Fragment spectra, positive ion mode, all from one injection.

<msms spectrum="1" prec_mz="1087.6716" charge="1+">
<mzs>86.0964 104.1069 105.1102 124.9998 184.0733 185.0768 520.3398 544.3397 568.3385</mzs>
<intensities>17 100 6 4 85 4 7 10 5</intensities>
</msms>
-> Ion formula probably C56H101N2O14P2+. (p = 0.59). Elutes at 5.0 min.
Assigned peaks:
- 184.0733 C5H15NO4P+
- 124.9998 C2H6O4P+
- 104.1069 C5H14NO+
- 86.0964 C5H12N+

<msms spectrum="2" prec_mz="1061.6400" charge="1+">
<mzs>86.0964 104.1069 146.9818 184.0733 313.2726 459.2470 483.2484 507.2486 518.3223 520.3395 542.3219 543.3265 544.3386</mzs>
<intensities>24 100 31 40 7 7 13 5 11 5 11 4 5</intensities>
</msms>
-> By mass alone: 104.1069 C5H14NO+, 86.0964 C5H12N+. Elutes at 5.1 min.

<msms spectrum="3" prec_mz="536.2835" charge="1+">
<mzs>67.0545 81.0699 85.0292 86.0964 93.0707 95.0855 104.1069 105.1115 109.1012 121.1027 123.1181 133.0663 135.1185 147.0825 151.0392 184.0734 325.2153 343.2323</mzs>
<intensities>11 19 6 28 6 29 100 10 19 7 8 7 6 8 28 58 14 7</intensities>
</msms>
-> By mass alone: 109.1012 C8H13+, 104.1069 C5H14NO+, 95.0855 C7H11+, 93.0707 C7H9+, 86.0964 C5H12N+, 85.0292 C4H5O2+, 81.0699 C6H9+, 67.0545 C5H7+. Elutes at 5.1 min.

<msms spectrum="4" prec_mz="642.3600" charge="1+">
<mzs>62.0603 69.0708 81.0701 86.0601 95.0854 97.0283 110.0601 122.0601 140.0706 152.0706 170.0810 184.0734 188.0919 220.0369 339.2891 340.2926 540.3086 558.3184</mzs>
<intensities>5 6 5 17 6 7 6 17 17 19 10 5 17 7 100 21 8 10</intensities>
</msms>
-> By mass alone: 95.0854 C7H11+, 86.0601 C4H8NO+, 69.0708 C5H9+. Elutes at 5.1 min.

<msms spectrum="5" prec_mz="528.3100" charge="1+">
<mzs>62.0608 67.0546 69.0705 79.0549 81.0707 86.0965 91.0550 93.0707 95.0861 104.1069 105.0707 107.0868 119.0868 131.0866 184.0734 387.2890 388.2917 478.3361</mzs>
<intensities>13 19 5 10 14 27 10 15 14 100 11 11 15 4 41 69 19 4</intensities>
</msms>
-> Ion formula probably C27H47NO7P+. (p = 0.65). Elutes at 5.1 min.
Assigned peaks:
- 387.2890 C25H39O3+
- 184.0734 C5H15NO4P+
- 105.0707 C8H9+
- 104.1069 C5H14NO+
- 95.0861 C7H11+
- 93.0707 C7H9+
- 91.0550 C7H7+
- 86.0965 C5H12N+
- 81.0707 C6H9+
- 79.0549 C6H7+
- 69.0705 C5H9+
- 67.0546 C5H7+
- 62.0608 C2H8NO+

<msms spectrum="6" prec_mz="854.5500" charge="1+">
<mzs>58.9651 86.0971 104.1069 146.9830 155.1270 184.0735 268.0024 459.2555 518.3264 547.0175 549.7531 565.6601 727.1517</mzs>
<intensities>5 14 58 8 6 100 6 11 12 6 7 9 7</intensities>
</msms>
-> By mass alone: 104.1069 C5H14NO+, 86.0971 C5H12N+. Elutes at 5.1 min.

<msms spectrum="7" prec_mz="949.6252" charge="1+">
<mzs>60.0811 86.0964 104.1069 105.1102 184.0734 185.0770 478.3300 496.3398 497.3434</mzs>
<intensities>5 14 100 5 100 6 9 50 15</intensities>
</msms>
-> By mass alone: 104.1069 C5H14NO+, 86.0964 C5H12N+, 60.0811 C3H10N+. Elutes at 5.1 min.

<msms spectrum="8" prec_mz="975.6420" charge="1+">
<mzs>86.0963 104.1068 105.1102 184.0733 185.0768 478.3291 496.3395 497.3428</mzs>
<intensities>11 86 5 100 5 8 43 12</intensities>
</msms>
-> By mass alone: 104.1068 C5H14NO+, 86.0963 C5H12N+. Elutes at 5.1 min.

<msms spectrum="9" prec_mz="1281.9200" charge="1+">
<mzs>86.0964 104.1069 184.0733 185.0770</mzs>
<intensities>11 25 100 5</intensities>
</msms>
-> By mass alone: 104.1069 C5H14NO+, 86.0964 C5H12N+. Elutes at 5.2 min.

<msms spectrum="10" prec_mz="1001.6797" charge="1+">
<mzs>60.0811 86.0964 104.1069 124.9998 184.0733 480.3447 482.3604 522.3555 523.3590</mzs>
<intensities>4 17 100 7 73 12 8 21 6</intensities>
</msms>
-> By mass alone: 104.1069 C5H14NO+, 86.0964 C5H12N+. Elutes at 5.2 min.

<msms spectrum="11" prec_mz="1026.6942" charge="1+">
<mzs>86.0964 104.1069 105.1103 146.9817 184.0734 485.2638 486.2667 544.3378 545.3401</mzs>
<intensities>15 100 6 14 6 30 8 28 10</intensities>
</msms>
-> By mass alone: 104.1069 C5H14NO+, 86.0964 C5H12N+. Elutes at 5.2 min.

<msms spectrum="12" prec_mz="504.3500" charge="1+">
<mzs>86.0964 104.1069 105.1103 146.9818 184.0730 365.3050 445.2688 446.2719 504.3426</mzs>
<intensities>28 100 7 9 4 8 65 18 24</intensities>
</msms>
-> Ion formula probably C26H50NO8+. A better scan would help confirm this. (p = 0.55). Elutes at 5.2 min.
Assigned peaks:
- 365.3050 C23H41O3+

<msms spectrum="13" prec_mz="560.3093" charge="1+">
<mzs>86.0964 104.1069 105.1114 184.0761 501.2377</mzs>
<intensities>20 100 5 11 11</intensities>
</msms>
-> Probably LPC 18:1, C26H52NO7P, as [M+K]+. (p = 0.88). Elutes at 5.2 min.
Assigned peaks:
- 501.2377 C23H43KO7P+ (loss of C3H9N)
- 184.0761 C12H10NO+
- 104.1069 C5H14NO+
- 86.0964 C5H12N+

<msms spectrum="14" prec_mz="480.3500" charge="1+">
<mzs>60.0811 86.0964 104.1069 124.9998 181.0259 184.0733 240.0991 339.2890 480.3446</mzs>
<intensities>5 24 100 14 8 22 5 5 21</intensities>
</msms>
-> By mass alone: 104.1069 C5H14NO+, 86.0964 C5H12N+. Elutes at 5.2 min.

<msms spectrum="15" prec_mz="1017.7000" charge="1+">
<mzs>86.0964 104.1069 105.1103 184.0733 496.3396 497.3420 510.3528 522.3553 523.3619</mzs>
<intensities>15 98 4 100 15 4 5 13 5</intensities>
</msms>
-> By mass alone: 104.1069 C5H14NO+, 86.0964 C5H12N+. Elutes at 5.2 min.

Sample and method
Organism: Homo sapiens
Instrument: Q Exactive
Preparation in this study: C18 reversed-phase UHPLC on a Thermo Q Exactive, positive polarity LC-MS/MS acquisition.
Material: blood plasma
Method: C18 RP-UHPLC, positive mode, Q Exactive
Data set: ONR HumanStudy
